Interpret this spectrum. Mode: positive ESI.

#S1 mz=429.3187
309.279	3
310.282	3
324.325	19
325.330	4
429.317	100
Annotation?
The ion is C22H46NaO6+. This ion alone may not settle the call. Elutes at 8.5 min.

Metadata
Study organism: Homo sapiens
MS platform: maXis
Material: child mattress dust
Health: no asthma
Dataset: Mattress Dust
Repository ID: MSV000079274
